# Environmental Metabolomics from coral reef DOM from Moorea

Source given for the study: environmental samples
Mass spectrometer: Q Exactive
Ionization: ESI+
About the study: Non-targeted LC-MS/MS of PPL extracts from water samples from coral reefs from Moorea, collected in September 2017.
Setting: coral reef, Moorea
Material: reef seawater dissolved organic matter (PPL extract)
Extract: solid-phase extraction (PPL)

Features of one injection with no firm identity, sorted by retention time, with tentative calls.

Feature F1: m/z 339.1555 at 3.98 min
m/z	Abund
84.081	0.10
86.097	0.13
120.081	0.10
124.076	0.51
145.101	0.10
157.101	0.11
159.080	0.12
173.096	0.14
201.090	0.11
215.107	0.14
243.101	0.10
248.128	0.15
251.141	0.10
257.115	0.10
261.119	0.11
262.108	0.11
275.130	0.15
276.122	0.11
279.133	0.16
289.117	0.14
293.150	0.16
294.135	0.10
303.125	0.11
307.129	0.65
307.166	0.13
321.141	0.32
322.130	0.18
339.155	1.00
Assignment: Best ion formula, uncertain: C16H23N2O6+.
Peak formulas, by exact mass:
- 84.081 C5H10N+
- 86.097 C5H12N+
- 120.081 C8H10N+
- 124.076 C7H10NO+
- 145.101 C11H13+
- 157.101 C12H13+
- 159.080 C11H11O+
- 173.096 C12H13O+
- 201.090 C13H13O2+
- 215.107 C14H15O2+
- 248.128 C14H18NO3+ (loss of C2H5NO3)
- 262.108 C14H16NO4+ (loss of C2H7NO2)
- 293.150 C15H21N2O4+ (loss of CH2O2)
- 294.135 C15H20NO5+ (loss of CH3NO)
- 307.129 C15H19N2O5+ (loss of CH4O)
- 339.155 C16H23N2O6+ (precursor)

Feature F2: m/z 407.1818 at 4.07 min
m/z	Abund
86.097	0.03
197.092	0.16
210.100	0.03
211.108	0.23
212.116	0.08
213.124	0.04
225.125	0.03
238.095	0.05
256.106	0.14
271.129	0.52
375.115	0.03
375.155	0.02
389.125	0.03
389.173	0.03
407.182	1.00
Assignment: Best ion formula, uncertain: C20H27N2O7+.
Peak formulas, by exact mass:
- 86.097 C5H12N+
- 197.092 C9H13N2O3+
- 211.108 C10H15N2O3+
- 212.116 C10H16N2O3+•
- 213.124 C10H17N2O3+
- 225.125 C11H17N2O3+
- 256.106 C11H16N2O5+•
- 271.129 C12H19N2O5+
- 375.155 C19H23N2O6+ (loss of CH4O)
- 407.182 C20H27N2O7+ (precursor)

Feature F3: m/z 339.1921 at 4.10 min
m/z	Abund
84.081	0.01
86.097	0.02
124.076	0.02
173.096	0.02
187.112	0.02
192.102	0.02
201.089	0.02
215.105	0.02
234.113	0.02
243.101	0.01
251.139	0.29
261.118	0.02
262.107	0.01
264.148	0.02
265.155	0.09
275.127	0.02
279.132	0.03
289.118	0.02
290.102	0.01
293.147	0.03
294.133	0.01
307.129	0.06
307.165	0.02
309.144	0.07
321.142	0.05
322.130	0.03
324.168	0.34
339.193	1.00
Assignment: Best ion formula, uncertain: C17H27N2O5+. This scan alone may not settle the call.
Peak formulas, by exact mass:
- 84.081 C5H10N+
- 86.097 C5H12N+
- 124.076 C7H10NO+
- 173.096 C12H13O+
- 187.112 C13H15O+
- 192.102 C11H14NO2+
- 234.113 C13H16NO3+
- 251.139 C13H19N2O3+ (loss of C4H8O2)
- 262.107 C14H16NO4+ (loss of C3H11NO)
- 265.155 C14H21N2O3+ (loss of C3H6O2)
- 307.165 C16H23N2O4+ (loss of CH4O)
- 309.144 C15H21N2O5+ (loss of C2H6)
- 324.168 C16H24N2O5+•
- 339.193 C17H27N2O5+ (precursor)

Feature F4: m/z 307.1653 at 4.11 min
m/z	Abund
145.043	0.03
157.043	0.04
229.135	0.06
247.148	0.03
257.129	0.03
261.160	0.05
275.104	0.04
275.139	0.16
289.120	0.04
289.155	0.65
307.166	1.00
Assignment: C16H23N2O4+; most likely C16H22N2O4 as [M+H]+. No structure assigned.
Peak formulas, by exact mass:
- 257.129 C15H17N2O2+ (loss of CH6O2)
- 261.160 C15H21N2O2+ (loss of CH2O2)
- 275.139 C15H19N2O3+ (loss of CH4O)
- 289.155 C16H21N2O3+ (loss of H2O)
- 307.166 C16H23N2O4+ (precursor)

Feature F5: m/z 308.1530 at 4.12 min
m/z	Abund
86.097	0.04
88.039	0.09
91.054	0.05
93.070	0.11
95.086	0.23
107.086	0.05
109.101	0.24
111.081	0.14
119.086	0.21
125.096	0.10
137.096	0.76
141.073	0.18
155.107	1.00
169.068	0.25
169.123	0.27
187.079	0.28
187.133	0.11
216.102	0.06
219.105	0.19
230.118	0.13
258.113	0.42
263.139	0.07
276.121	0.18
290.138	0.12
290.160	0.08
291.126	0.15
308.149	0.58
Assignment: Neutral losses: NH3 to 291.126. Small ions: 169.123 C10H17O2+, 155.107 C9H15O2+, 137.096 C9H13O+, 125.096 C8H13O+, 119.086 C9H11+, 111.081 C7H11O+, 109.101 C8H13+, 107.086 C8H11+, 95.086 C7H11+, 93.070 C7H9+, 91.054 C7H7+, 88.039 C3H6NO2+. No confident formula. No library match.

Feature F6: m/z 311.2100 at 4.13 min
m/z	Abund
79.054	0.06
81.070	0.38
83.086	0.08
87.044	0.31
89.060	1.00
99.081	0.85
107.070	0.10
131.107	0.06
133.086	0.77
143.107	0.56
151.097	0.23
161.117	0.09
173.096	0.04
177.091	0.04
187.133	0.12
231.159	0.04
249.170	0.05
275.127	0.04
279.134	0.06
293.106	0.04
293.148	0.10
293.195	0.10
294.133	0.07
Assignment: Small ions: 161.117 C8H17O3+, 133.086 C6H13O3+, 131.107 C7H15O2+, 107.070 C4H11O3+, 99.081 C6H11O+, 89.060 C4H9O2+, 87.044 C4H7O2+, 83.086 C6H11+, 81.070 C6H9+, 79.054 C6H7+. No confident formula. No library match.

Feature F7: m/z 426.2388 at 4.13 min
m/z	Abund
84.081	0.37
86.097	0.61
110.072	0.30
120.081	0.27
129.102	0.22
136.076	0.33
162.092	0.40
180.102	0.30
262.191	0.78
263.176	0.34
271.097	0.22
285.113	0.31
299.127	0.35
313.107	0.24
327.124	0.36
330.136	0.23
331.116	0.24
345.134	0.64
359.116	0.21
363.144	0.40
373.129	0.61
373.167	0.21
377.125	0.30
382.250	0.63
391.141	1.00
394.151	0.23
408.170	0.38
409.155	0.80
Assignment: Neutral losses: CO2 to 382.250. Small ions: 136.076 C8H10NO+, 129.102 C6H13N2O+, 120.081 C8H10N+, 110.072 C5H8N3+, 86.097 C5H12N+, 84.081 C5H10N+. No confident formula. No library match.

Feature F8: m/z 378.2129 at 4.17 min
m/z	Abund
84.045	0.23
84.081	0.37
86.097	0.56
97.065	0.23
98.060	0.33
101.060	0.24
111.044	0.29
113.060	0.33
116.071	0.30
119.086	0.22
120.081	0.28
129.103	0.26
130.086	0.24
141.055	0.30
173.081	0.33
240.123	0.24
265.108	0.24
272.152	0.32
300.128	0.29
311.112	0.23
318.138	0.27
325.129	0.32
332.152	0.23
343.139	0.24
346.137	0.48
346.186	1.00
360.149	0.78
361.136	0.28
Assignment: Best ion formula, uncertain: C17H32NO8+. The call may need more than this one scan.
Peak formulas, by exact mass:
- 97.065 C6H9O+
- 101.060 C5H9O2+
- 111.044 C6H7O2+
- 113.060 C6H9O2+
- 119.086 C9H11+
- 141.055 C7H9O3+
- 173.081 C8H13O4+
- 265.108 C14H17O5+
- 346.186 C16H28NO7+ (loss of CH4O)
